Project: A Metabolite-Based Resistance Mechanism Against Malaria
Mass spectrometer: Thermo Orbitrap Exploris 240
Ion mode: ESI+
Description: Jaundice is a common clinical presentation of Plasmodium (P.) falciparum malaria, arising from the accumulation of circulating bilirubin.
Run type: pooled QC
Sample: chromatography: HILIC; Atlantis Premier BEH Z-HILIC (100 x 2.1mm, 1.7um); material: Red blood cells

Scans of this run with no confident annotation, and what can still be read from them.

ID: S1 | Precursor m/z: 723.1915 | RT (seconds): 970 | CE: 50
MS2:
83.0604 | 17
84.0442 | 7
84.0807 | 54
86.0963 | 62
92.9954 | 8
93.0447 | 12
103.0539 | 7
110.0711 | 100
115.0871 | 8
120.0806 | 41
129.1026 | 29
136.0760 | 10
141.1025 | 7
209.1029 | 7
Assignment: Ranked ion formulas (unconfirmed): C18H40N6O22P+, score 0.18. Small ions: 141.1025 C7H13N2O+, 136.0760 C8H10NO+, 129.1026 C6H13N2O+, 120.0806 C8H10N+, 110.0711 C5H8N3+, 103.0539 C8H7+, 93.0447 C5H5N2+, 86.0963 C5H12N+, 84.0807 C5H10N+, 84.0442 C4H6NO+, 83.0604 C4H7N2+. Often a marker: 120.0806 (phenylalanine immonium), 110.0711 (histidine immonium), 86.0963 (leucine or isoleucine immonium); isomers are possible. The spectrum may be mixed.

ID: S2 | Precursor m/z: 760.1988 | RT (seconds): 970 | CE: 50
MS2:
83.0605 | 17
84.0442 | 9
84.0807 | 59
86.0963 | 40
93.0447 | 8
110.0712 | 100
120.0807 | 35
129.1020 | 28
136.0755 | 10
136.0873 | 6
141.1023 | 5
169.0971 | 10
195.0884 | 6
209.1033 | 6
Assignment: Small ions: 169.0971 C8H13N2O2+, 141.1023 C7H13N2O+, 136.0873 C7H10N3+, 136.0755 C8H10NO+, 129.1020 C6H13N2O+, 120.0807 C8H10N+, 110.0712 C5H8N3+, 93.0447 C5H5N2+, 86.0963 C5H12N+, 84.0807 C5H10N+, 84.0442 C4H6NO+, 83.0605 C4H7N2+. Often a marker: 120.0807 (phenylalanine immonium), 110.0712 (histidine immonium), 86.0963 (leucine or isoleucine immonium); isomers are possible. The spectrum may be mixed.

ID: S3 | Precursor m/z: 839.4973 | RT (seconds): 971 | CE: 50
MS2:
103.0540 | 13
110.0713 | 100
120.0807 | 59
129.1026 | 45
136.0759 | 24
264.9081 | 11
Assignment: Small ions: 136.0759 C8H10NO+, 129.1026 C6H13N2O+, 120.0807 C8H10N+, 110.0713 C5H8N3+, 103.0540 C8H7+. Often a marker: 136.0759 (tyrosine immonium), 120.0807 (phenylalanine immonium), 110.0713 (histidine immonium); isomers are possible. The spectrum may be mixed.

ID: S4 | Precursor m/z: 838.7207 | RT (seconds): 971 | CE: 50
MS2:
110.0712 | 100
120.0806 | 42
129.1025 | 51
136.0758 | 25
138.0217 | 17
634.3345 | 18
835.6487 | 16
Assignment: Small ions: 136.0758 C8H10NO+, 129.1025 C6H13N2O+, 120.0806 C8H10N+, 110.0712 C5H8N3+. Often a marker: 136.0758 (tyrosine immonium), 120.0806 (phenylalanine immonium), 110.0712 (histidine immonium); isomers are possible. The spectrum may be mixed.

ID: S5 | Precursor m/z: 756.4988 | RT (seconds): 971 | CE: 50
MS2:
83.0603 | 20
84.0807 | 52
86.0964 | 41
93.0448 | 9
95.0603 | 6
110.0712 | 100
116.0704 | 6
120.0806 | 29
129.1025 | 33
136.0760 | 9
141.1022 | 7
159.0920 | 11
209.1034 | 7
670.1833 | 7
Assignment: Small ions: 159.0920 C10H11N2+, 141.1022 C7H13N2O+, 136.0760 C8H10NO+, 129.1025 C6H13N2O+, 120.0806 C8H10N+, 116.0704 C5H10NO2+, 110.0712 C5H8N3+, 95.0603 C5H7N2+, 93.0448 C5H5N2+, 86.0964 C5H12N+, 84.0807 C5H10N+, 83.0603 C4H7N2+. Often a marker: 120.0806 (phenylalanine immonium), 110.0712 (histidine immonium), 86.0964 (leucine or isoleucine immonium); isomers are possible. The spectrum may be mixed.

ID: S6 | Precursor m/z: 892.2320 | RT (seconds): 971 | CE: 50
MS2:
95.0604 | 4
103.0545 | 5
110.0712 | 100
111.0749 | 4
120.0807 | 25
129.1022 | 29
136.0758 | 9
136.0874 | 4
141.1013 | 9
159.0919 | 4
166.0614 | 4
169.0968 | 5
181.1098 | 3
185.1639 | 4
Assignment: Small ions: 136.0758 C8H10NO+, 129.1022 C6H13N2O+, 120.0807 C8H10N+, 110.0712 C5H8N3+. Often a marker: 120.0807 (phenylalanine immonium), 110.0712 (histidine immonium); isomers are possible. The spectrum may be mixed.

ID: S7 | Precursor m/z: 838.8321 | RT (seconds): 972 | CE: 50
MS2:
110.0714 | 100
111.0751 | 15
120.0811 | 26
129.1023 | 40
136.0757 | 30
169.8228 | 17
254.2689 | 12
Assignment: Small ions: 136.0757 C8H10NO+, 129.1023 C6H13N2O+, 120.0811 C8H10N+, 110.0714 C5H8N3+. Often a marker: 136.0757 (tyrosine immonium), 120.0811 (phenylalanine immonium), 110.0714 (histidine immonium); isomers are possible. The spectrum may be mixed.

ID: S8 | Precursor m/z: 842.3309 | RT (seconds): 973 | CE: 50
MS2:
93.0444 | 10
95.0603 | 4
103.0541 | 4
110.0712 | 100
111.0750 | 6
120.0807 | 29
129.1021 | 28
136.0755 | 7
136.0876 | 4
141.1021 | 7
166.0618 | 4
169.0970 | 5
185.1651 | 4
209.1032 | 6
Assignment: Small ions: 169.0970 C8H13N2O2+, 141.1021 C7H13N2O+, 136.0755 C8H10NO+, 129.1021 C6H13N2O+, 120.0807 C8H10N+, 110.0712 C5H8N3+, 93.0444 C5H5N2+. Often a marker: 120.0807 (phenylalanine immonium), 110.0712 (histidine immonium); isomers are possible. The spectrum may be mixed.

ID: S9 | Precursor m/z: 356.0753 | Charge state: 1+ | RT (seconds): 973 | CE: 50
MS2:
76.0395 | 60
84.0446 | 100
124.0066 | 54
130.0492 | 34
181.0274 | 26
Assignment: C10H18N3O9S+; most likely C10H17N3O9S as [M+H]+. No structure assigned.
Peak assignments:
  181.0274: C4H9N2O4S+ (C6H9NO5 lost)
  130.0492: C5H8NO3+
  124.0066: C2H6NO3S+
  84.0446: C4H6NO+
  76.0395: C2H6NO2+
Ranked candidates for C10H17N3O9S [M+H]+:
  Glutathionesulfonic acid, NC(CCC(=O)NC(CS(=O)(=O)O)C(=O)NCC(=O)O)C(=O)O 0.44
  NCC(=O)NC(CS(=O)(=O)O)C(=O)NC(CCC(=O)O)C(=O)O (in silico) 0.04
  none of these 0.52

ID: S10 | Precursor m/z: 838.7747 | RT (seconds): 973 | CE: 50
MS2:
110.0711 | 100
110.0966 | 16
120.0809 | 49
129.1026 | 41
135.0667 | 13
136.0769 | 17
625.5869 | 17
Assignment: Small ions: 135.0667 C6H7N4+, 129.1026 C6H13N2O+, 120.0809 C8H10N+, 110.0966 C7H12N+, 110.0711 C5H8N3+. Often a marker: 120.0809 (phenylalanine immonium), 110.0711 (histidine immonium); isomers are possible. The spectrum may be mixed.

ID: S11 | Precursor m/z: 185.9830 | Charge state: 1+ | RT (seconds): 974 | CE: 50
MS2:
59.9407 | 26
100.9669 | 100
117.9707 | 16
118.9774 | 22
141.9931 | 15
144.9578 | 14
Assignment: Reads as inorganic or metal-containing ion.

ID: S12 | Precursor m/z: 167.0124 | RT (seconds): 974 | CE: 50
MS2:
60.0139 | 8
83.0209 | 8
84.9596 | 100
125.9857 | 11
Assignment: Reads as inorganic or metal-containing ion.

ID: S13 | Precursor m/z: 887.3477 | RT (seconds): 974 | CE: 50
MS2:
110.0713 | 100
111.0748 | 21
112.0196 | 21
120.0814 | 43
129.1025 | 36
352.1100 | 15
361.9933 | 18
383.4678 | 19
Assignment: Small ions: 129.1025 C6H13N2O+, 110.0713 C5H8N3+. Often a marker: 110.0713 (histidine immonium); isomers are possible. The spectrum may be mixed.

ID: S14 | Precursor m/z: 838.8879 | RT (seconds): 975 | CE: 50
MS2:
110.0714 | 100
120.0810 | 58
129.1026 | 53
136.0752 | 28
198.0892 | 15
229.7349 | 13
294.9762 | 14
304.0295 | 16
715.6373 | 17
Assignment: Small ions: 136.0752 C8H10NO+, 129.1026 C6H13N2O+, 120.0810 C8H10N+, 110.0714 C5H8N3+. Often a marker: 136.0752 (tyrosine immonium), 120.0810 (phenylalanine immonium), 110.0714 (histidine immonium); isomers are possible. The spectrum may be mixed.

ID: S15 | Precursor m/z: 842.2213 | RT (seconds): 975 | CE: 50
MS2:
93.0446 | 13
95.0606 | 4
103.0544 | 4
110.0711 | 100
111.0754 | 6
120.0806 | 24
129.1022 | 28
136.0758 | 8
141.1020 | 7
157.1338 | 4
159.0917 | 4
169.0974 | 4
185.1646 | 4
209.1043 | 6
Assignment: Small ions: 141.1020 C7H13N2O+, 136.0758 C8H10NO+, 129.1022 C6H13N2O+, 120.0806 C8H10N+, 110.0711 C5H8N3+, 93.0446 C5H5N2+. Often a marker: 120.0806 (phenylalanine immonium), 110.0711 (histidine immonium); isomers are possible. The spectrum may be mixed.

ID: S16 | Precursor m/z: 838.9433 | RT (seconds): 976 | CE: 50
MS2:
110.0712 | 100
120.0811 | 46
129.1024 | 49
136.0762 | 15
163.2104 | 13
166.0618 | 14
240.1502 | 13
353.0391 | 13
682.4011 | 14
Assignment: Small ions: 129.1024 C6H13N2O+, 120.0811 C8H10N+, 110.0712 C5H8N3+. Often a marker: 120.0811 (phenylalanine immonium), 110.0712 (histidine immonium); isomers are possible. The spectrum may be mixed.

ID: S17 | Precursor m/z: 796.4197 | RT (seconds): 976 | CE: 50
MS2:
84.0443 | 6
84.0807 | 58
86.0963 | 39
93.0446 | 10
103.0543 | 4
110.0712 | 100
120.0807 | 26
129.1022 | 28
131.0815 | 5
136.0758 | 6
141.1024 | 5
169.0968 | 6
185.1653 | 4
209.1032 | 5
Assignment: Small ions: 169.0968 C8H13N2O2+, 141.1024 C7H13N2O+, 136.0758 C8H10NO+, 129.1022 C6H13N2O+, 120.0807 C8H10N+, 110.0712 C5H8N3+, 93.0446 C5H5N2+, 86.0963 C5H12N+, 84.0807 C5H10N+, 84.0443 C4H6NO+. Often a marker: 120.0807 (phenylalanine immonium), 110.0712 (histidine immonium), 86.0963 (leucine or isoleucine immonium); isomers are possible. The spectrum may be mixed.

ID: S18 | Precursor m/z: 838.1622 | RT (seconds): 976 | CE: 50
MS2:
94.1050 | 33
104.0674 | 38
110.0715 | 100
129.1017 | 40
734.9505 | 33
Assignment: Best ion formula, uncertain: C25H43N7O17P3S+. This scan alone may not settle the call. The spectrum may be mixed.
Peak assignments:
  129.1017: C6H13N2O+
  110.0715: C5H8N3+
Ranked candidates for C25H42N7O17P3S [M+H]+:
  butanoyl-CoA, CCCC(=O)SCCNC(=O)CCNC(=O)C(O)C(C)(C)COP(=O)(O)OP(=O)(O)OCC1OC(n2cnc3c(N)ncnc32)C(O)C1OP(=O)(O)O 0.21
  none of these 0.79

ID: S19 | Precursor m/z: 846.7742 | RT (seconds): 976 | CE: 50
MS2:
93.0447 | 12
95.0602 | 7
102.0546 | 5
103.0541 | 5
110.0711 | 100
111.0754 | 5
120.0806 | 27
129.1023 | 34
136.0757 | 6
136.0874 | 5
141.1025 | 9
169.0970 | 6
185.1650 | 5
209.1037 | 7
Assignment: Small ions: 169.0970 C8H13N2O2+, 141.1025 C7H13N2O+, 136.0757 C8H10NO+, 129.1023 C6H13N2O+, 120.0806 C8H10N+, 110.0711 C5H8N3+, 95.0602 C5H7N2+, 93.0447 C5H5N2+. Often a marker: 120.0806 (phenylalanine immonium), 110.0711 (histidine immonium); isomers are possible. The spectrum may be mixed.

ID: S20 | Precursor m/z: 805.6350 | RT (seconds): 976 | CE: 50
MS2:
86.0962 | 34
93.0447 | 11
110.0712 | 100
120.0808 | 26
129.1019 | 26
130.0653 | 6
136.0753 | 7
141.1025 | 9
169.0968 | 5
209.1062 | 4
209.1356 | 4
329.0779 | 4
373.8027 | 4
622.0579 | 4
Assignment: Small ions: 141.1025 C7H13N2O+, 136.0753 C8H10NO+, 130.0653 C9H8N+, 129.1019 C6H13N2O+, 120.0808 C8H10N+, 110.0712 C5H8N3+, 93.0447 C5H5N2+, 86.0962 C5H12N+. Often a marker: 120.0808 (phenylalanine immonium), 110.0712 (histidine immonium), 86.0962 (leucine or isoleucine immonium); isomers are possible. The spectrum may be mixed.

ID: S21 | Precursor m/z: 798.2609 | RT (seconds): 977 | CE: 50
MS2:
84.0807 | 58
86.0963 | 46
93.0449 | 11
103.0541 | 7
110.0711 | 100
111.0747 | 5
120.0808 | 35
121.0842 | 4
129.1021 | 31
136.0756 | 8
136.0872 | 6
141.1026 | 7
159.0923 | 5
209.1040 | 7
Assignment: Small ions: 136.0872 C7H10N3+, 136.0756 C8H10NO+, 129.1021 C6H13N2O+, 120.0808 C8H10N+, 110.0711 C5H8N3+, 103.0541 C8H7+, 93.0449 C5H5N2+, 86.0963 C5H12N+, 84.0807 C5H10N+. Often a marker: 120.0808 (phenylalanine immonium), 110.0711 (histidine immonium), 86.0963 (leucine or isoleucine immonium); isomers are possible. The spectrum may be mixed.

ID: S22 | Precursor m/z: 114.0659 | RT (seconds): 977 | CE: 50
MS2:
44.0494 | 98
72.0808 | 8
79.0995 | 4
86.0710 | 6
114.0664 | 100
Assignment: [M+H]+ of C4H7N3O, probably Creatinine, CN1CC(=O)NC1=N.
Peak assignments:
  114.0664: precursor
  86.0710: C3H8N3+ (CO lost)
  44.0494: C2H6N+ (C2H2N2O lost)
Ranked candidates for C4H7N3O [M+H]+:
  Creatinine, CN1CC(=O)NC1=N 0.86
  none of these 0.14

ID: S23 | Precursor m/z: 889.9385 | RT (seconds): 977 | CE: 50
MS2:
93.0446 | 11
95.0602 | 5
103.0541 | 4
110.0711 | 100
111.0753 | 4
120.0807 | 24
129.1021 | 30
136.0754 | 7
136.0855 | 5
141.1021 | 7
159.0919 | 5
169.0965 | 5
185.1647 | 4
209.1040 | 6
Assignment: Small ions: 141.1021 C7H13N2O+, 136.0754 C8H10NO+, 129.1021 C6H13N2O+, 120.0807 C8H10N+, 110.0711 C5H8N3+, 95.0602 C5H7N2+, 93.0446 C5H5N2+. Often a marker: 120.0807 (phenylalanine immonium), 110.0711 (histidine immonium); isomers are possible. The spectrum may be mixed.

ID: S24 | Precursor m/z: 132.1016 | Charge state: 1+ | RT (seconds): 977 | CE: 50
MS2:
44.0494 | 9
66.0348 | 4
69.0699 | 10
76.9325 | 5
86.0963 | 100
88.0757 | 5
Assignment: Likely Leucine, CC(C)CC(N)C(=O)O or a close isomer (C6H13NO2, [M+H]+).
Peak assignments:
  88.0757: C4H10NO+ (C2H4O lost)
  86.0963: C5H12N+ (CH2O2 lost)
  69.0699: C5H9+ (CH5NO2 lost)
  66.0348: C4H4N+ (C2H10O2 lost)
  44.0494: C2H6N+ (C4H8O2 lost)
Ranked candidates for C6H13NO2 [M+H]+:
  Leucine, CC(C)CC(N)C(=O)O 0.81
  none of these 0.19

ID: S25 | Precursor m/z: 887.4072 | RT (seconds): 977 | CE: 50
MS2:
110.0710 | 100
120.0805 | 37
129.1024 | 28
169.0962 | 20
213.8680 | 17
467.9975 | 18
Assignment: Small ions: 129.1024 C6H13N2O+, 120.0805 C8H10N+, 110.0710 C5H8N3+. Often a marker: 120.0805 (phenylalanine immonium), 110.0710 (histidine immonium); isomers are possible. The spectrum may be mixed.

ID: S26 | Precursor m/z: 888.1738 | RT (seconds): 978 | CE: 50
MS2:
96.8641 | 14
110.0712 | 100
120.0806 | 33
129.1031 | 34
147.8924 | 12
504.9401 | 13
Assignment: Small ions: 120.0806 C8H10N+, 110.0712 C5H8N3+. Often a marker: 120.0806 (phenylalanine immonium), 110.0712 (histidine immonium); isomers are possible. The spectrum may be mixed.

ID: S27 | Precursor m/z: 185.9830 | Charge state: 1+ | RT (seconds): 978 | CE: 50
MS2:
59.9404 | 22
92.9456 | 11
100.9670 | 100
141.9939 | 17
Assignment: Reads as inorganic or metal-containing ion. This scan alone may not settle the call.

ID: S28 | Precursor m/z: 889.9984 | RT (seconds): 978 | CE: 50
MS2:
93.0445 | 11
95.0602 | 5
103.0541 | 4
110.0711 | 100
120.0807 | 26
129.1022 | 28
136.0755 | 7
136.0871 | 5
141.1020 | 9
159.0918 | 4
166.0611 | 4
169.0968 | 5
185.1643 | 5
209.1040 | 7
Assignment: Small ions: 169.0968 C8H13N2O2+, 141.1020 C7H13N2O+, 136.0755 C8H10NO+, 129.1022 C6H13N2O+, 120.0807 C8H10N+, 110.0711 C5H8N3+, 95.0602 C5H7N2+, 93.0445 C5H5N2+. Often a marker: 120.0807 (phenylalanine immonium), 110.0711 (histidine immonium); isomers are possible. The spectrum may be mixed.

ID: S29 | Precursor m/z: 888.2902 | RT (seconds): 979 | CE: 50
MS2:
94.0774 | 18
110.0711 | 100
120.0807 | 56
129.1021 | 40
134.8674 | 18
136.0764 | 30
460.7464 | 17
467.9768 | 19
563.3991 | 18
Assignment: Small ions: 129.1021 C6H13N2O+, 120.0807 C8H10N+, 110.0711 C5H8N3+. Often a marker: 120.0807 (phenylalanine immonium), 110.0711 (histidine immonium); isomers are possible. The spectrum may be mixed.
